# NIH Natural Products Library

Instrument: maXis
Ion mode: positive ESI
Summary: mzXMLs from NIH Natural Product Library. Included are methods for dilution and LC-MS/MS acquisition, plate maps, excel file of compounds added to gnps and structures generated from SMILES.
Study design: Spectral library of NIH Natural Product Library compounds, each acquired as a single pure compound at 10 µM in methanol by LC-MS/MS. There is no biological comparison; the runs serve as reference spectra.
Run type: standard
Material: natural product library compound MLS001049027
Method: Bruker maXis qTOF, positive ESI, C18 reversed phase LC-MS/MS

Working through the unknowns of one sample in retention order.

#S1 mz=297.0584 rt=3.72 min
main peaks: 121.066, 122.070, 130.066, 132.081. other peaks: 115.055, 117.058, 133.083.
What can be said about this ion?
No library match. Candidate ion formulas, none certain: C10H13F3N2O3P+ (91% of fragment height).

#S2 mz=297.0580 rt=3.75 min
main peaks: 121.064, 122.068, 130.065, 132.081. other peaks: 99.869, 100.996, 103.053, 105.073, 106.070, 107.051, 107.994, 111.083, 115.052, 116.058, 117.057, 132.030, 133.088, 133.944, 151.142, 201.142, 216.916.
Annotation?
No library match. Candidate ion formulas, none certain: C10H13F3N2O3P+ (78% of fragment height).

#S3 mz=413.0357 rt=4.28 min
main peaks: 105.068 [C3H9N2O2+], 121.063, 122.067, 126.881, 130.062, 132.081 [C9H10N+], 133.857, 145.051, 165.086 [C5H13N2O4+], 170.932, 179.096 [C7H16ClN2O+], 206.009, 255.120 [C13H19O5+], 282.884, 305.095, 312.126, 314.981 [C13H9Cl2O5+ (loss of CH10N2OS)], 321.200, 352.866, 359.246, 369.894, 373.308.
Best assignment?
C14H19Cl2N2O6S+; most likely C14H18Cl2N2O6S as [M+H]+. No structure assigned. A better scan would help confirm this. Estimated probability 0.82.
Possible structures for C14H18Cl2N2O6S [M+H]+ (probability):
thiamphenicol glycinate, CS(=O)(=O)c1ccc(C(O)C(COC(=O)CN)NC(=O)C(Cl)Cl)cc1: 0.38
something else: 0.62

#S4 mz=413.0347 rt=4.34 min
main peaks: 121.064 [C8H9O+], 130.068 [C6H12NS+], 132.080 [C9H10N+], 133.082, 156.902, 158.034, 190.990, 198.943, 237.951 [C7H6Cl2NO2S+], 241.195, 244.075, 259.129 [C11H19N2O5+], 264.931, 276.890, 301.145, 303.023, 304.886, 312.896, 320.230, 335.188, 337.082, 397.173.
Identity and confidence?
C14H19Cl2N2O6S+; most likely C14H18Cl2N2O6S as [M+H]+. No structure assigned. A better scan would help confirm this. Estimated probability 0.82.
Possible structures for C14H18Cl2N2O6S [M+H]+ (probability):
thiamphenicol glycinate, CS(=O)(=O)c1ccc(C(O)C(COC(=O)CN)NC(=O)C(Cl)Cl)cc1: 0.38
something else: 0.62

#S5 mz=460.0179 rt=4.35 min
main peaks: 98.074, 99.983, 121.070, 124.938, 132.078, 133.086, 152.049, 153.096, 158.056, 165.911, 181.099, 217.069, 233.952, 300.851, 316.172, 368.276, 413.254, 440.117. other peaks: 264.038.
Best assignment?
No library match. No confident formula.

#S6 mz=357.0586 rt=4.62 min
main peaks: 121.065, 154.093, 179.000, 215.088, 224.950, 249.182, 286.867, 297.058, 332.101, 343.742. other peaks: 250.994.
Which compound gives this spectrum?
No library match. Candidate ion formulas, none certain: C10H19N2O8P2+ (68% of fragment height).

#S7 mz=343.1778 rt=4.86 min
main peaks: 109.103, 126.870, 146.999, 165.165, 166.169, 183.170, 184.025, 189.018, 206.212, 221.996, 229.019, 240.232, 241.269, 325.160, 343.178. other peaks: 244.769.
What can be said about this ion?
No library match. No confident formula. Low-mass fragments fit 165.165 C12H21+, 109.103 C8H13+.

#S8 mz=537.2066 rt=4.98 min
main peaks: 132.083 [C9H10N+], 135.004, 174.053, 189.040, 197.073 [C12H9N2O+], 206.041, 219.085 [C8H12N4NaO2+], 221.979, 261.032, 264.970, 277.099, 281.997, 287.124 [C15H20NaO4+], 308.938, 322.047, 338.930, 362.767, 366.922, 378.328, 408.180, 466.910, 535.045.
What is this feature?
Tentatively CC(C)C(NC(=O)C1Cc2c([nH]c3ccccc23)C2c3ccccc3C(=O)N12)C(=O)N1CCCC1C(=O)O or a related isomer (C29H30N4O5, [M+Na]+). Another ion of the same compound would help confirm this. Estimated probability 0.53.

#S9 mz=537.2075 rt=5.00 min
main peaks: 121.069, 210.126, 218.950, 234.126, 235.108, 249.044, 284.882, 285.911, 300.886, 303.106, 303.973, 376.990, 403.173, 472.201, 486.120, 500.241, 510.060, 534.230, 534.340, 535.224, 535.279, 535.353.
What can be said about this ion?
Best ion formula, uncertain: C29H30N4NaO5+. Another ion of the same compound would help confirm this. Some main peaks are unassigned, so the spectrum may be mixed.

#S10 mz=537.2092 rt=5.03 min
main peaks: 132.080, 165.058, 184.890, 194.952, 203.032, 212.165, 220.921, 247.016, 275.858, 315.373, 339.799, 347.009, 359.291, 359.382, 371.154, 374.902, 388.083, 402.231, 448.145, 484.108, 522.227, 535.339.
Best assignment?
Best ion formula, uncertain: C29H30N4NaO5+. Another ion of the same compound would help confirm this.

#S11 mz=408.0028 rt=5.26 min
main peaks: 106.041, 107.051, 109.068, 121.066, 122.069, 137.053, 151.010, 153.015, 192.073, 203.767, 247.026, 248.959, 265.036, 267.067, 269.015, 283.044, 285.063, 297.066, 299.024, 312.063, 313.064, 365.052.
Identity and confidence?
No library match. Candidate ion formulas, none certain: C15H10F3KN3O3S+ (86% of fragment height). Top candidate: [M+K]+ of C15H10F3N3O3S. If C15H10F3KN3O3S+: assigned ions: 312.063 C13H9F3N3O3+, 299.024 C13H9FKN2O3+, 267.067 C14H10F3O2+.

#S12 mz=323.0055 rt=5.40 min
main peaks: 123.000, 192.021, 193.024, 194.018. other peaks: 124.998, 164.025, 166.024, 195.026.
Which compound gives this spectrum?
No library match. Candidate ion formulas, none certain: C7H13N2NaO7PS+ (95% of fragment height).

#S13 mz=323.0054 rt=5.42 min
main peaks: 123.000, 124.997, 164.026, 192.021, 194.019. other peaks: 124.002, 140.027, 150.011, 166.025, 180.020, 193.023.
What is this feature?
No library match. Candidate ion formulas, none certain: C7H13N2NaO7PS+ (100% of fragment height).

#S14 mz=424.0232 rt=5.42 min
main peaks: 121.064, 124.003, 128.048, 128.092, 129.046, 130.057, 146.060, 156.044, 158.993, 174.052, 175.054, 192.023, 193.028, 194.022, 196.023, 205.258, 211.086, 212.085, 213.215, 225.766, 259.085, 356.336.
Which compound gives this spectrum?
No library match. Candidate ion formulas, none certain: C18H15ClNO7S+ (77% of fragment height).

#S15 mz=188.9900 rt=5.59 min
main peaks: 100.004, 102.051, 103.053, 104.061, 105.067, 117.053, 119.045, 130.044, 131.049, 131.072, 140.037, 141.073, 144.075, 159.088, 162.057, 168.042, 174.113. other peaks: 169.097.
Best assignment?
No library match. No confident formula.

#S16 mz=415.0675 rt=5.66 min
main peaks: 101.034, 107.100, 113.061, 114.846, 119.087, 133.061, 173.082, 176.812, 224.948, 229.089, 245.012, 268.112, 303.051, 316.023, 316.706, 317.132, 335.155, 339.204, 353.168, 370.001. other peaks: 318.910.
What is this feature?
Best ion formula, uncertain: C23H21Cl2OS+. A better scan would help confirm this. Some main peaks are unassigned, so the spectrum may be mixed.

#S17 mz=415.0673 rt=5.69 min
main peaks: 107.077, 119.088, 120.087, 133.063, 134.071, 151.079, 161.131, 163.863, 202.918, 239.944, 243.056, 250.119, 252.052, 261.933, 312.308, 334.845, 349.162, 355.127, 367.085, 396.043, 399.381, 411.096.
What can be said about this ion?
Best ion formula, uncertain: C23H21Cl2OS+. A better scan would help confirm this. Some main peaks are unassigned, so the spectrum may be mixed.

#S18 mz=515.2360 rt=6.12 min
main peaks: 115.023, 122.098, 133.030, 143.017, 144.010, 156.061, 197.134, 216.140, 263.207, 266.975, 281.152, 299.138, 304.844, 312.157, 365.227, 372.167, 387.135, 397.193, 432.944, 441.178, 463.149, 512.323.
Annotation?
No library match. No confident formula. Precursor loses C8H13NO5 to 312.157. Low-mass fragments fit 122.098 C8H12N+.

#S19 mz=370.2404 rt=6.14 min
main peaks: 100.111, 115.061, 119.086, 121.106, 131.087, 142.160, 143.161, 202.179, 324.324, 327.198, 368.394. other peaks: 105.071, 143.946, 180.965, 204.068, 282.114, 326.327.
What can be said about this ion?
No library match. Candidate ion formulas, none certain: C20H36NO3S+ (60% of fragment height); C23H32NO3+ (58% of fragment height). Low-mass fragments fit 142.160 C9H20N+, 100.111 C6H14N+.

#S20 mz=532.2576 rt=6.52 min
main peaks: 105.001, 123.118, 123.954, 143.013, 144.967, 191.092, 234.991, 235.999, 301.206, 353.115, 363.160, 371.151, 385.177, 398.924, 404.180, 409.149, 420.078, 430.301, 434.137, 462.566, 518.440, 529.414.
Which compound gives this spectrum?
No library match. Candidate ion formulas, none certain: C29H39KN3O4+ (72% of fragment height). Top candidate: [M+K]+ of C29H39N3O4. If C29H39KN3O4+: fragments: 409.149 C21H26KN2O4+, 404.180 C27H27KN+, 371.151 C22H24KN2O+, 363.160 C23H23O4+, 353.115 C19H22KO4+, 301.206 C17H30KN2+, 123.118 C9H15+.

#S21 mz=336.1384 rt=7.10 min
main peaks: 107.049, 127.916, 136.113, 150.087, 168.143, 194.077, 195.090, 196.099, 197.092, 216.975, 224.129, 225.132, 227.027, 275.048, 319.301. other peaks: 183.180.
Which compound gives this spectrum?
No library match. Candidate ion formulas, none certain: C16H22N3O3S+ (61% of fragment height). Low-mass fragments fit 136.113 C9H14N+.

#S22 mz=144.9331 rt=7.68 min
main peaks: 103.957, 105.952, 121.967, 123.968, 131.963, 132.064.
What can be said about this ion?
Reads as inorganic or metal-containing ion. Estimated probability 0.80.
